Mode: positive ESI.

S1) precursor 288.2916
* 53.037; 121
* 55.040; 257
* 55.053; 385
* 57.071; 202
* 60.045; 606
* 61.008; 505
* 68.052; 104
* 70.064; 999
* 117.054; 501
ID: The ion is C17H38NO2+. This scan alone may not settle the call. tR 2.1 min.

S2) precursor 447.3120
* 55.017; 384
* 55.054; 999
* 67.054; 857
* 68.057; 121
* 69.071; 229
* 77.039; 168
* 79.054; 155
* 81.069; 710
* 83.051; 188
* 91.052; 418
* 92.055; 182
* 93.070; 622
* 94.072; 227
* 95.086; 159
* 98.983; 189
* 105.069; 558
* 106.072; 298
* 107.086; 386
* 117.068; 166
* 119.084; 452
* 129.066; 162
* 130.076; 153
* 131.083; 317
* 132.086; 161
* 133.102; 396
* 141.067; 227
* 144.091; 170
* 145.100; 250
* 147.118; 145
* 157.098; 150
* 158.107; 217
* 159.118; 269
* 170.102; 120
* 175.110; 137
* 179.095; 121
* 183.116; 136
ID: Assigned ions: 93.070 C7H9+, 81.069 C6H9+, 67.054 C5H7+, 55.054 C4H7+. Likely formula C27H42O5 ([M+H]+, ion C27H43O5+). Likely class: Steroids and steroid derivatives. tR 2.1 min.

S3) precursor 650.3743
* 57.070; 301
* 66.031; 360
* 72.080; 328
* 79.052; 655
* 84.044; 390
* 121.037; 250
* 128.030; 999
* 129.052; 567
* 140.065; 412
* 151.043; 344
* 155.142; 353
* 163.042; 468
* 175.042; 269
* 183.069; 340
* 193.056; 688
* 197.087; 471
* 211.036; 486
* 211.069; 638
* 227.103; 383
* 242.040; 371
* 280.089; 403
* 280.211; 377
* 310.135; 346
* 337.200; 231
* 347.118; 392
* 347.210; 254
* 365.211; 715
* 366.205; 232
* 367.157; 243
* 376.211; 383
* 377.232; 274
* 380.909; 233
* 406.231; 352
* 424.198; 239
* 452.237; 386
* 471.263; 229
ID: Low-mass fragments fit 72.080 C4H10N+, 57.070 C4H9+. tR 2.1 min.

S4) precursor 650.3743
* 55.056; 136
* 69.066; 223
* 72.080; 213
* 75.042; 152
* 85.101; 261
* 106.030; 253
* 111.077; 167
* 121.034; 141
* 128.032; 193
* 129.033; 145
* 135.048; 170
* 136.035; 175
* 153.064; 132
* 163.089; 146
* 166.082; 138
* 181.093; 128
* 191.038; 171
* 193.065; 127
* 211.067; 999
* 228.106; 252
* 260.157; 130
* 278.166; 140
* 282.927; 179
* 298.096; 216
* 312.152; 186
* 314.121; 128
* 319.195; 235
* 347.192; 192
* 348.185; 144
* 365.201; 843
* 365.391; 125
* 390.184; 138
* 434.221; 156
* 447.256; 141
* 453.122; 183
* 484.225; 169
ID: Low-mass fragments fit 85.101 C6H13+, 75.042 C3H7O2+, 72.080 C4H10N+. tR 2.1 min.

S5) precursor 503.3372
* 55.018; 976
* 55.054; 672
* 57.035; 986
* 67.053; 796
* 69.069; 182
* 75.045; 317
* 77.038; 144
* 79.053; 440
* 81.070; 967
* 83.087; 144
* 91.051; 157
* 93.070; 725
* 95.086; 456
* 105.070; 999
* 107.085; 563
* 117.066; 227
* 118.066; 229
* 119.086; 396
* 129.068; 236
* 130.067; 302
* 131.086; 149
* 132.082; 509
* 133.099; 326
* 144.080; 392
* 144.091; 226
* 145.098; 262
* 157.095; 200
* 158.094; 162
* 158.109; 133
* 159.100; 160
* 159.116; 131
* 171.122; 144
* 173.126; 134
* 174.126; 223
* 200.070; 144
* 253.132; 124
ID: Best ion formula, uncertain: C30H47O6+. The call may need more than this one scan. tR 2.1 min.

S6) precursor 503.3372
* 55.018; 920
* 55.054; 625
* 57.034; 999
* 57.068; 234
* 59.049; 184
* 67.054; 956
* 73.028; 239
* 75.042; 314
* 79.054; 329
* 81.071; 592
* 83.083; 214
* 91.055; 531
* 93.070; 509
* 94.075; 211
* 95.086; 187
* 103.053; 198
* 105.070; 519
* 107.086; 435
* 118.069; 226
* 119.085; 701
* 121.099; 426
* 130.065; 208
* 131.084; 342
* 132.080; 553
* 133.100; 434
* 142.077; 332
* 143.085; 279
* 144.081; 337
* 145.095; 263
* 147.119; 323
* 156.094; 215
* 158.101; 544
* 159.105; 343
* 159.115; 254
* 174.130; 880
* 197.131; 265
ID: Low-mass fragments fit 57.034 C3H5O+, 55.054 C4H7+, 55.018 C3H3O+. tR 2.1 min.

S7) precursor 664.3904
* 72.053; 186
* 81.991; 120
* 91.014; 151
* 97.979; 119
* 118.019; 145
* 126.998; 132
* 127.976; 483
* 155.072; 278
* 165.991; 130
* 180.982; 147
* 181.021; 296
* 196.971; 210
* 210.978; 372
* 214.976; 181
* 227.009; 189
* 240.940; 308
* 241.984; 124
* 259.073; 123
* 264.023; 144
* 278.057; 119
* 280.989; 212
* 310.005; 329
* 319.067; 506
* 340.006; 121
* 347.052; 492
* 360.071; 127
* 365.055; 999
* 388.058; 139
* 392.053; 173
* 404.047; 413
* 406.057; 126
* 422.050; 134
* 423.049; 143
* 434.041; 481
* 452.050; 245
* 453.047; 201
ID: Best ion formula, uncertain: C31H55N5NaO9+. Another ion of the same compound would help confirm this. tR 2.2 min.

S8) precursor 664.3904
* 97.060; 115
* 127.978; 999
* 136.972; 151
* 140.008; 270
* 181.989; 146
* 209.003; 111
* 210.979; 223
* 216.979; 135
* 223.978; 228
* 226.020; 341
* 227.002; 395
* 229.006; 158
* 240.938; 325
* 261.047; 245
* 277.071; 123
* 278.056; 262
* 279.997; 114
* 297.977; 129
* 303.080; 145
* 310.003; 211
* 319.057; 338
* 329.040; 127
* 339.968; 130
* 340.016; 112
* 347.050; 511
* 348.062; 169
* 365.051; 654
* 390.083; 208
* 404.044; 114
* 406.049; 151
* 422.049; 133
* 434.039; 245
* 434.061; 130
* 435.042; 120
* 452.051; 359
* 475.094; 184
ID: Best ion formula, uncertain: C31H55N5NaO9+. Another ion of the same compound would help confirm this. tR 2.2 min.

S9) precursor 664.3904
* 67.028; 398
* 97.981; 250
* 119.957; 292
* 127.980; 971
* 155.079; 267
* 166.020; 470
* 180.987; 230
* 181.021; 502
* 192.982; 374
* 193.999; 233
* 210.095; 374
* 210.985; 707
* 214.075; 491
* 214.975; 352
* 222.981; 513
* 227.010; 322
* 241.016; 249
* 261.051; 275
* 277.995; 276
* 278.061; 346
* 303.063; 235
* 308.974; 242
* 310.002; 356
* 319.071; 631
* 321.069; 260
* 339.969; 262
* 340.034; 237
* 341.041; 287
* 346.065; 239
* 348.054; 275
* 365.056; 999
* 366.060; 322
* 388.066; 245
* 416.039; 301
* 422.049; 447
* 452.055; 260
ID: Best ion formula, uncertain: C31H55N5NaO9+. Another ion of the same compound would help confirm this. tR 2.2 min.

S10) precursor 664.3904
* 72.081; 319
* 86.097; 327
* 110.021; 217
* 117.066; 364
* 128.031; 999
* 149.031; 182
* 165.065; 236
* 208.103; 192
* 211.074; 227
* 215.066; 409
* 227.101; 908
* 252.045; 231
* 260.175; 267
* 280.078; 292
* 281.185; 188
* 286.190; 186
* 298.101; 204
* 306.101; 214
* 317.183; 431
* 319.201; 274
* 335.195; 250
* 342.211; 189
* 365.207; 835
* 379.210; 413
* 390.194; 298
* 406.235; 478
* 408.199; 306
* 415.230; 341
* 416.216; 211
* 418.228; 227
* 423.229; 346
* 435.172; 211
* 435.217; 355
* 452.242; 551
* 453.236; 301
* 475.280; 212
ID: Best ion formula, uncertain: C31H55N5NaO9+. Another ion of the same compound would help confirm this. tR 2.2 min.

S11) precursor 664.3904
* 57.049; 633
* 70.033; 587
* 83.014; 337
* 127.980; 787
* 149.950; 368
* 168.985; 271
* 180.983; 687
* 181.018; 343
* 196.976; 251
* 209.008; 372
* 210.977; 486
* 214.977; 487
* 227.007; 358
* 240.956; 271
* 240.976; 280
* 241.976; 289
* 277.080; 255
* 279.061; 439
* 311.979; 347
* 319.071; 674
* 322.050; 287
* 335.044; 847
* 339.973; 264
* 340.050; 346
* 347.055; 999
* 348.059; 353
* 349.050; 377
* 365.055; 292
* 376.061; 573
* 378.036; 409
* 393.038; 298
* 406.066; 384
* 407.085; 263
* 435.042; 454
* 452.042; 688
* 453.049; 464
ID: Best ion formula, uncertain: C31H55N5NaO9+. Another ion of the same compound would help confirm this. tR 2.2 min.

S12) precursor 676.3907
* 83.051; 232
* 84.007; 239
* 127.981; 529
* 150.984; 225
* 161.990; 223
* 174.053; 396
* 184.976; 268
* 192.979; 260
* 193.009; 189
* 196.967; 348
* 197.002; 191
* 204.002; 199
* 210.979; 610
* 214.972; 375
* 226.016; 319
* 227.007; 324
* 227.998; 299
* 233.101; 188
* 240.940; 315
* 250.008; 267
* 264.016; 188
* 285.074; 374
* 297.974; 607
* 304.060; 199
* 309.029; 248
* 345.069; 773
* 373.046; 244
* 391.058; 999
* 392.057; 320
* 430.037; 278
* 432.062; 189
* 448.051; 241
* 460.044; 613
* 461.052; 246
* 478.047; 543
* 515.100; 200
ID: Likely formula C32H55N5O9 ([M+Na]+, ion C32H55N5NaO9+). Another ion of the same compound would help confirm this. tR 2.2 min.

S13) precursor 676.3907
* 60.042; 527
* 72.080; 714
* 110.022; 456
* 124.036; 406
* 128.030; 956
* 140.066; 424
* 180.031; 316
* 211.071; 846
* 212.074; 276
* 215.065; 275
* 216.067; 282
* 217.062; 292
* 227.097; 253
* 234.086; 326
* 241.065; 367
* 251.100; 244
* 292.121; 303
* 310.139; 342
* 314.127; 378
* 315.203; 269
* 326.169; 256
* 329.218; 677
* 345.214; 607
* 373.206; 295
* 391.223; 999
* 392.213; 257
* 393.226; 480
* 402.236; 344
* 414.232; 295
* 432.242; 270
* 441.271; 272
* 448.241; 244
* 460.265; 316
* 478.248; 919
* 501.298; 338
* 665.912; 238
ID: Likely formula C32H55N5O9 ([M+Na]+, ion C32H55N5NaO9+). Another ion of the same compound would help confirm this. tR 2.2 min.

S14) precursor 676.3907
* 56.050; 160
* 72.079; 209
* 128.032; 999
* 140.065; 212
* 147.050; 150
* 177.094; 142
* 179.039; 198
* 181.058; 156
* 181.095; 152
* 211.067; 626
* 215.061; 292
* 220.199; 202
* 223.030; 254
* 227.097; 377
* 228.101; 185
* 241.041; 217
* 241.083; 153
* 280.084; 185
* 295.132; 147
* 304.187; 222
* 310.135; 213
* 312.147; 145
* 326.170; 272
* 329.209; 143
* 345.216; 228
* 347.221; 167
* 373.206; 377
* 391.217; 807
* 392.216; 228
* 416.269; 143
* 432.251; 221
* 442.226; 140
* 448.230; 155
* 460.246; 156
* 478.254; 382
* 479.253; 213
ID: Likely formula C32H55N5O9 ([M+Na]+, ion C32H55N5NaO9+). Another ion of the same compound would help confirm this. tR 2.2 min.

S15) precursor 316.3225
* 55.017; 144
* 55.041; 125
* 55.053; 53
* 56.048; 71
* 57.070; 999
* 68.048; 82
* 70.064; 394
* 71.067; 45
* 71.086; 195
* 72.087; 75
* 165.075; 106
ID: Assigned ions: 71.086 C5H11+, 70.064 C4H8N+, 57.070 C4H9+. Tentatively 2-[2-hydroxyethyl(pentadecyl)amino]ethanol, CCCCCCCCCCCCCCCN(CCO)CCO or a related isomer (C19H41NO2, [M+H]+). Likely class: Organonitrogen compounds. tR 2.2 min.
Chance of each structure for C19H41NO2 [M+H]+: 0.53 2-[2-hydroxyethyl(pentadecyl)amino]ethanol, CCCCCCCCCCCCCCCN(CCO)CCO | 0.47 not listed

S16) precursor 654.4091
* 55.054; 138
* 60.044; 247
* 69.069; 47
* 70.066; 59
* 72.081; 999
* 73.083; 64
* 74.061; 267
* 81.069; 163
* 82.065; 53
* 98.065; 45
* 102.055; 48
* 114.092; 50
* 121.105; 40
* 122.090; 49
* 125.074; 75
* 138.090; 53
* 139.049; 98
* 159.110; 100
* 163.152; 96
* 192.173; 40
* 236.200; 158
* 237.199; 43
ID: Fragments: 74.061 C3H8NO+, 72.081 C4H10N+. Tentatively Stephensiolide E, CCCCCCC=CCCCC(=O)NC1C(=O)NC(CO)C(=O)NC(CO)C(=O)NC(C(C)C)C(=O)NC(C(C)C)C(=O)OC1C or a related isomer (C32H55N5O9, [M+H]+). tR 2.2 min.
Chance of each structure for C32H55N5O9 [M+H]+: 0.34 Stephensiolide E, CCCCCCC=CCCCC(=O)NC1C(=O)NC(CO)C(=O)NC(CO)C(=O)NC(C(C)C)C(=O)NC(C(C)C)C(=O)OC1C | 0.66 not listed

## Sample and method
Source: Antarctic bacteria
Acquired on: Agilent QTOF
Preparation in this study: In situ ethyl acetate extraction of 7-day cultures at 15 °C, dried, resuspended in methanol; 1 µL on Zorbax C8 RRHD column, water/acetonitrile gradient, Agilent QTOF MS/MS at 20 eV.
Run details: medium: CGA
Title: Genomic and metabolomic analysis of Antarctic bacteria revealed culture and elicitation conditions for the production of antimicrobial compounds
